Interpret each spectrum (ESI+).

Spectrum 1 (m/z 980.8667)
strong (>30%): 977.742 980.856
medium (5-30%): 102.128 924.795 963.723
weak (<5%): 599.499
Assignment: Best ion formula, uncertain: C63H114NO6+. This scan alone may not settle the call. Retention time: 10.1 min.

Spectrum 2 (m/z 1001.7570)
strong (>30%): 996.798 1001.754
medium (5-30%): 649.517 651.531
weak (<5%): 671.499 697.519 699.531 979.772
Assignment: Best ion formula, uncertain: C65H102NaO6+. Another ion of the same compound would help confirm this. Retention time: 10.2 min.

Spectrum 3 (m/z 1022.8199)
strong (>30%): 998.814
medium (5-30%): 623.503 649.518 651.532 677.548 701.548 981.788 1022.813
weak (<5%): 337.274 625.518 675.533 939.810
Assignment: Best ion formula, uncertain: C67H108NO6+. This scan alone may not settle the call. Retention time: 10.3 min.

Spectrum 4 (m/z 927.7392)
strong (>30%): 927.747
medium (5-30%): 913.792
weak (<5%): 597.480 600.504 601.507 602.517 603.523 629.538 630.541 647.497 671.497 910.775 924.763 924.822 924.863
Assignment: Best ion formula, uncertain: C59H100NaO6+. This scan alone may not settle the call. Retention time: 10.3 min.

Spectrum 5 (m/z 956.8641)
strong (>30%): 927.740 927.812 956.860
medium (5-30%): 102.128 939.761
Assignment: Best ion formula, uncertain: C61H114NO6+. Some main peaks are unassigned, so the spectrum may be mixed. Retention time: 10.3 min.

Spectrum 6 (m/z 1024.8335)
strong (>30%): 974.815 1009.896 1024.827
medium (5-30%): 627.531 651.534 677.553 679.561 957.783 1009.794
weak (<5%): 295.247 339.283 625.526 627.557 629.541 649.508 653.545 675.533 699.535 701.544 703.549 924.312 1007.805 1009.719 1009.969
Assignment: Best ion formula, uncertain: C67H110NO6+. Confidence 0.86. Retention time: 10.4 min.
Peak formulas, by exact mass: 627.531 = C41H71O4+; 651.534 = C43H71O4+; 974.815 = C63H108NO6+ loss of C4H2; 1007.805 = C67H107O6+ loss of NH3; 1024.827 = precursor

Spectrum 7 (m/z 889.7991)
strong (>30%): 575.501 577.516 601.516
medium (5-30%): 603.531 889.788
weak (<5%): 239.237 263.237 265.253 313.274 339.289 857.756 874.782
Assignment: Best ion formula, uncertain: C56H106NO6+. Retention time: 10.5 min.

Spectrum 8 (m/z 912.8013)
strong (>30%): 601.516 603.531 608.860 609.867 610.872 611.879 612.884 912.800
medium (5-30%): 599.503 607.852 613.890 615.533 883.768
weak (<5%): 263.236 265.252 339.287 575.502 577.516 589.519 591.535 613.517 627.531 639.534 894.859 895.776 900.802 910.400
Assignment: The ion is C58H106NO6+. This scan alone may not settle the call. Some main peaks are unassigned, so the spectrum may be mixed. Retention time: 10.5 min.

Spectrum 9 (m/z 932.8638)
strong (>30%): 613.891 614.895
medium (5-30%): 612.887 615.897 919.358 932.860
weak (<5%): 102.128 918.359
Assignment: Best ion formula, uncertain: C59H114NO6+. This scan alone may not settle the call. Some main peaks are unassigned, so the spectrum may be mixed. Retention time: 10.5 min.

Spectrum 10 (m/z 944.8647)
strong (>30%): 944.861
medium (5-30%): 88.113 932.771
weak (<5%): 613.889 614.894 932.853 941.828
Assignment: Best ion formula, uncertain: C60H114NO6+. Retention time: 10.5 min.

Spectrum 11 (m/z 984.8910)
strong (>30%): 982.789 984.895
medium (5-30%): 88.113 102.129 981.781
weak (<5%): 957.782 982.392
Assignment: Best ion formula, uncertain: C63H118NO6+. Retention time: 10.5 min.

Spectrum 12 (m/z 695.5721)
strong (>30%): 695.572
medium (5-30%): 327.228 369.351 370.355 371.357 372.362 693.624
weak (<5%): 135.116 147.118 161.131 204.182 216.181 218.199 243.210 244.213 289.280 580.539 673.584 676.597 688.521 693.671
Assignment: Best ion formula, uncertain: C47H76NaO2+. Retention time: 10.7 min.

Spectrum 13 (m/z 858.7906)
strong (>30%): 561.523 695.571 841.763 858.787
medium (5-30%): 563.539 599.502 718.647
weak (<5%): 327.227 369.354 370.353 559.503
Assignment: Best ion formula, uncertain: C55H104NO5+. Retention time: 10.7 min.
Peak formulas, by exact mass: 561.523 = C37H69O3+; 563.539 = C37H71O3+; 718.647 = C46H86O5+•; 841.763 = C55H101O5+ loss of NH3; 858.787 = precursor

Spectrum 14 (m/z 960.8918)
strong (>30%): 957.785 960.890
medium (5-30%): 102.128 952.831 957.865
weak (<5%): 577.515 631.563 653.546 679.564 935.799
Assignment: The ion is C61H118NO6+. This scan alone may not settle the call. Some main peaks are unassigned, so the spectrum may be mixed. Retention time: 10.7 min.

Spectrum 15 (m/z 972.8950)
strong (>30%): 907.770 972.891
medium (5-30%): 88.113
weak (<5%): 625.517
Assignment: Best ion formula, uncertain: C62H118NO6+. This scan alone may not settle the call. Retention time: 10.7 min.

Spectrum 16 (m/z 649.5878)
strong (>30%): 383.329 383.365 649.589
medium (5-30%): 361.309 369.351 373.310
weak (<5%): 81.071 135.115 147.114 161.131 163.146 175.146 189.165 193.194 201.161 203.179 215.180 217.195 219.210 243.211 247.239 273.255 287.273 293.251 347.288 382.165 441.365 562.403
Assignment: Probably CE 18:2, C45H76O2, as [M+H]+. Confidence 0.81. Retention time: 10.8 min.
Peak formulas, by exact mass: 203.179 = C15H23+; 243.211 = C18H27+; 361.309 = C24H41O2+; 369.351 = C27H45+; 373.310 = C25H41O2+; 383.329 = C27H43O+; 383.365 = C28H47+; 649.589 = precursor

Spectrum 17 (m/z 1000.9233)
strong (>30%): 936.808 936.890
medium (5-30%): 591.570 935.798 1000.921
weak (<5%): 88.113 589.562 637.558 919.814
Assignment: Best ion formula, uncertain: C64H122NO6+. This scan alone may not settle the call. Confidence 0.79. Retention time: 10.9 min.
Peak formulas, by exact mass: 591.570 = C39H75O3+; 936.890 = C59H118NO6+ loss of C5H4; 1000.921 = precursor

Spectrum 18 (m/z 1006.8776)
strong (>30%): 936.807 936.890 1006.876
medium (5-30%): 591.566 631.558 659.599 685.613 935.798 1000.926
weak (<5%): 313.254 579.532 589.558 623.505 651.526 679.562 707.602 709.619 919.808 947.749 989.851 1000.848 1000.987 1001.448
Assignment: The ion is C65H116NO6+. This scan alone may not settle the call. Retention time: 10.9 min.

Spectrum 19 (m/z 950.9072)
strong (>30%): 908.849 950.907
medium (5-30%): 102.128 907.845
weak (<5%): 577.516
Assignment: Best ion formula, uncertain: C60H120NO6+. Retention time: 11.0 min.

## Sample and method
Species: Mus musculus
Material: plasma
Treatment: maternal control diet, no BPA
Time: 10 months
Study: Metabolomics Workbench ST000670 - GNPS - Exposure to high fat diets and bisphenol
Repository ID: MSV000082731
